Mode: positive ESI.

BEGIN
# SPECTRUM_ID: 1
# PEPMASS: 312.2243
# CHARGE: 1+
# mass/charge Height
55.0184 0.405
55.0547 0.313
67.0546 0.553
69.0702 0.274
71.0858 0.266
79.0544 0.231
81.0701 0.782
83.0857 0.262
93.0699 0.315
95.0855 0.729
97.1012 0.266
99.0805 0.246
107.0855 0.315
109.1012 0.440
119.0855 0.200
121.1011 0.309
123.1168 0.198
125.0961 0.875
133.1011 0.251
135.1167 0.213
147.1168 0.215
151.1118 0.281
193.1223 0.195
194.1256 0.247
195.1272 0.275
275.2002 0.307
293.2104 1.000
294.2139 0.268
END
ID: Small ions: 109.1012 C8H13+, 107.0855 C8H11+, 97.1012 C7H13+, 95.0855 C7H11+, 93.0699 C7H9+, 83.0857 C6H11+, 81.0701 C6H9+, 79.0544 C6H7+, 71.0858 C5H11+, 69.0702 C5H9+, 67.0546 C5H7+, 55.0547 C4H7+, 55.0184 C3H3O+. Eluted at 5.1 min.

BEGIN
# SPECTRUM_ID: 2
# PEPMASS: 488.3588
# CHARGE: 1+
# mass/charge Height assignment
67.0546 0.257 C5H7+
69.0702 0.164 C5H9+
71.0858 0.217 C5H11+
81.0701 0.312 C6H9+
83.0857 0.187 C6H11+
93.0699 0.238 C7H9+
95.0855 1.000 C7H11+
97.1012 0.292 C7H13+
99.0805 0.231 C6H11O+
107.0855 0.251 C8H11+
109.1012 0.175 C8H13+
111.0805 0.132 C7H11O+
113.0961 0.369 C7H13O+
119.0856 0.137 C9H11+
121.1012 0.201 C9H13+
123.0804 0.320 C8H11O+
125.0961 0.374 C8H13O+
133.1012 0.154 C10H13+
135.1168 0.144 C10H15+
147.1169 0.164 C11H15+
151.1118 0.224 C10H15O+
161.1325 0.211 C12H17+
179.1431 0.127 C12H19O+
189.1121 0.329 C9H17O4+
277.2158 0.945
278.2191 0.185
293.2106 0.165
295.2262 0.308 C18H31O3+
END
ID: Ion formula probably C26H50NO7+. This ion alone may not settle the call. Eluted at 5.1 min.

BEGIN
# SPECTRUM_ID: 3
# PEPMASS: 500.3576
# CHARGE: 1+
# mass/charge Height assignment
67.0546 0.136 C5H7+
71.0859 0.141 C5H11+
81.0701 0.163 C6H9+
83.0857 0.108 C6H11+
93.0699 0.115 C7H9+
95.0491 0.183 C6H7O+
95.0855 0.185 C7H11+
97.1012 0.103 C7H13+
99.0804 0.138 C6H11O+
104.1070 0.114
107.0855 0.114 C8H11+
109.1012 0.147 C8H13+
119.0855 0.086 C9H11+
121.1012 0.087 C9H13+
125.0960 0.142 C8H13O+
137.0961 0.106 C9H13O+
139.1117 0.081 C9H15O+
151.1118 0.224 C10H15O+
155.1067 0.085 C9H15O2+
163.1118 0.111 C11H15O+
189.1124 0.080 C9H17O4+
193.1224 0.078 C12H17O2+
211.1326 0.097 C12H19O3+
223.1330 0.157 C13H19O3+
275.2001 0.177
277.2158 0.113 C18H29O2+
293.2105 1.000 C18H29O3+
294.2140 0.192
END
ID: Ion formula probably C27H50NO7+. Eluted at 5.1 min.

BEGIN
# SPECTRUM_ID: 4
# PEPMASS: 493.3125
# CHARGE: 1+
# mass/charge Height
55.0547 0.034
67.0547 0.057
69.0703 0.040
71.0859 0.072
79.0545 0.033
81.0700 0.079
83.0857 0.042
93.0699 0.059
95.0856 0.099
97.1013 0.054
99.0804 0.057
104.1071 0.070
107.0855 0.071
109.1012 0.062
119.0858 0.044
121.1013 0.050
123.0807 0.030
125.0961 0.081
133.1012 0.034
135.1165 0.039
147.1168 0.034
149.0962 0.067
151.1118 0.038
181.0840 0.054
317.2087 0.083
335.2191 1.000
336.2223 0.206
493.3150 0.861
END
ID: Small ions: 149.0962 C10H13O+, 121.1013 C9H13+, 109.1012 C8H13+, 107.0855 C8H11+, 104.1071 C5H14NO+, 97.1013 C7H13+, 95.0856 C7H11+, 93.0699 C7H9+, 81.0700 C6H9+, 71.0859 C5H11+, 67.0547 C5H7+. Eluted at 5.1 min.

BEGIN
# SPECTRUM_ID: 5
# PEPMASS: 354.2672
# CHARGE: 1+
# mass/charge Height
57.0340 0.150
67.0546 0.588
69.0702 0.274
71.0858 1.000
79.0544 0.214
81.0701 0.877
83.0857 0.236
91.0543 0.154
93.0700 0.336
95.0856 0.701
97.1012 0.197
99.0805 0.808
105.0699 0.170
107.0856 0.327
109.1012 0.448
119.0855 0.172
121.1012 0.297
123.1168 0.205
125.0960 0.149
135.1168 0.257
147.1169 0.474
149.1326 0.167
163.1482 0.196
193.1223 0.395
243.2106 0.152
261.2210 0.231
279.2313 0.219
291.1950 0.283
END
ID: Small ions: 163.1482 C12H19+, 149.1326 C11H17+, 147.1169 C11H15+, 135.1168 C10H15+, 123.1168 C9H15+, 121.1012 C9H13+, 119.0855 C9H11+, 109.1012 C8H13+, 107.0856 C8H11+, 105.0699 C8H9+, 97.1012 C7H13+, 95.0856 C7H11+, 93.0700 C7H9+, 91.0543 C7H7+, 83.0857 C6H11+, 81.0701 C6H9+, 79.0544 C6H7+, 71.0858 C5H11+, 69.0702 C5H9+, 67.0546 C5H7+, 57.0340 C3H5O+. Commonly read as 91.0543 (benzyl or tropylium), though other structures fit. Eluted at 5.1 min.

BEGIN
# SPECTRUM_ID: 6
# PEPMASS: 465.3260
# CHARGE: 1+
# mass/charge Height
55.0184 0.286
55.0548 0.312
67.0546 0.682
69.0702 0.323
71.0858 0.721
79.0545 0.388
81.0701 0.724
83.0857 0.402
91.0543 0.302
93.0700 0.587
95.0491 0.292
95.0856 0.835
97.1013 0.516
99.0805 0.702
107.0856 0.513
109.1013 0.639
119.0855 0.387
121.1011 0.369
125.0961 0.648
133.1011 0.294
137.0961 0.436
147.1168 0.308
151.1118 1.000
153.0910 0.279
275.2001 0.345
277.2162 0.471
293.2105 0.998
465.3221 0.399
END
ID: Ranked ion formulas (unconfirmed): C25H45N4O2S+ (100% of fragment height). Small ions: 151.1118 C10H15O+, 147.1168 C11H15+, 133.1011 C10H13+, 121.1011 C9H13+, 119.0855 C9H11+, 109.1013 C8H13+, 107.0856 C8H11+, 97.1013 C7H13+, 95.0856 C7H11+, 93.0700 C7H9+, 91.0543 C7H7+, 83.0857 C6H11+, 81.0701 C6H9+, 79.0545 C6H7+, 71.0858 C5H11+, 69.0702 C5H9+, 67.0546 C5H7+, 55.0548 C4H7+, 55.0184 C3H3O+. Commonly read as 91.0543 (benzyl or tropylium), though other structures fit. Eluted at 5.2 min.

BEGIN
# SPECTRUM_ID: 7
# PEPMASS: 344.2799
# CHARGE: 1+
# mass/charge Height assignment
55.0547 0.128 C4H7+
67.0546 0.236 C5H7+
71.0858 0.549 C5H11+
79.0544 0.131 C6H7+
81.0700 0.250 C6H9+
83.0856 0.225 C6H11+
93.0699 0.263 C7H9+
95.0855 0.182 C7H11+
97.1012 0.562 C7H13+
99.0804 0.612 C6H11O+
107.0855 0.395 C8H11+
109.1012 0.193 C8H13+
121.1012 0.175 C9H13+
125.0961 0.942 C8H13O+
133.1012 0.130 C10H13+
135.0804 0.257 C9H11O+
135.1167 0.174 C10H15+
149.1325 0.122 C11H17+
151.1118 0.216 C10H15O+
153.0910 0.249 C9H13O2+
161.1325 0.137 C12H17+
163.1118 0.139 C11H15O+
203.1277 1.000 C10H19O4+
259.2053 0.161 C18H27O+ loss of CH11NO3
277.2158 0.606 C18H29O2+ loss of CH9NO2
278.2191 0.133
291.2313 0.189 C19H31O2+ loss of 2 H2O + NH3
309.2417 0.253 C19H33O3+ loss of H2O + NH3
END
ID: Ion C19H38NO4+, likely [M+NH4]+ of C19H34O4; structure open. Class: Fatty Acyls. Eluted at 5.2 min.

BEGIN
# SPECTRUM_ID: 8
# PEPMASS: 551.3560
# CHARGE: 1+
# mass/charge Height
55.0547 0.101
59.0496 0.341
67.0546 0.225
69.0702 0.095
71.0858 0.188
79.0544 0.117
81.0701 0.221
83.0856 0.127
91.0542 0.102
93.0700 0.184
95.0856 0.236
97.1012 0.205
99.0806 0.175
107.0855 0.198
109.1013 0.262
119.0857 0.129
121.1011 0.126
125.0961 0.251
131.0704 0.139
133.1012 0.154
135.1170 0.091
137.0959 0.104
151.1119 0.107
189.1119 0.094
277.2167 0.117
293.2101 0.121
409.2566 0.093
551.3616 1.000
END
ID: Ranked ion formulas (unconfirmed): C31H51O8+ (100% of fragment height). Small ions: 151.1119 C10H15O+, 135.1170 C10H15+, 133.1012 C10H13+, 131.0704 C6H11O3+, 121.1011 C9H13+, 119.0857 C9H11+, 109.1013 C8H13+, 107.0855 C8H11+, 99.0806 C6H11O+, 97.1012 C7H13+, 95.0856 C7H11+, 93.0700 C7H9+, 91.0542 C7H7+, 83.0856 C6H11+, 81.0701 C6H9+, 79.0544 C6H7+, 71.0858 C5H11+, 69.0702 C5H9+, 67.0546 C5H7+, 59.0496 C3H7O+, 55.0547 C4H7+. Commonly read as 91.0542 (benzyl or tropylium), though other structures fit. Eluted at 5.2 min.

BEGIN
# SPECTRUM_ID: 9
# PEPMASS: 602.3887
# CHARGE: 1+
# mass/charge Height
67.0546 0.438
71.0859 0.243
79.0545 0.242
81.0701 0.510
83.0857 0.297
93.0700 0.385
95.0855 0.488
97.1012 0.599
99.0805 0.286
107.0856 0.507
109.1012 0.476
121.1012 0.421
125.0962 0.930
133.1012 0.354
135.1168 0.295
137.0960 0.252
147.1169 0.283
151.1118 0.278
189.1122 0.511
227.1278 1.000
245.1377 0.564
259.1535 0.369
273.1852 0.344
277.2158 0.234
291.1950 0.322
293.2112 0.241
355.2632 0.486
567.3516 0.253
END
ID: Ranked ion formulas (unconfirmed): C31H56NO10+ (95% of fragment height). Under C31H56NO10+: fragments: 567.3516 C31H51O9+, 293.2112 C18H29O3+, 291.1950 C18H27O3+, 277.2158 C18H29O2+, 273.1852 C18H25O2+, 259.1535 C13H23O5+, 245.1377 C12H21O5+, 227.1278 C12H19O4+, 189.1122 C9H17O4+, 151.1118 C10H15O+, 147.1169 C11H15+, 137.0960 C9H13O+, 135.1168 C10H15+, 133.1012 C10H13+, 125.0962 C8H13O+, 121.1012 C9H13+, 109.1012 C8H13+, 107.0856 C8H11+, 99.0805 C6H11O+, 97.1012 C7H13+, 95.0855 C7H11+, 93.0700 C7H9+, 83.0857 C6H11+, 81.0701 C6H9+, 79.0545 C6H7+, 71.0859 C5H11+, 67.0546 C5H7+. Losses from the precursor: H2O + NH3 to 567.3516. Eluted at 5.2 min.

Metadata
Sample origin: Mus musculus
Mass spectrometer: Q Exactive
Preparation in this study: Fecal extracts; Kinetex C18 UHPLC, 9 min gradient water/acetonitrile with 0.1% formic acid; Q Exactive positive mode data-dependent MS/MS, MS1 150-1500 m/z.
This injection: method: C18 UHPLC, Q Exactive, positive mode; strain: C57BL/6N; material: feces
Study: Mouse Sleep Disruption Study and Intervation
Tags: Sleep Disruption
Repository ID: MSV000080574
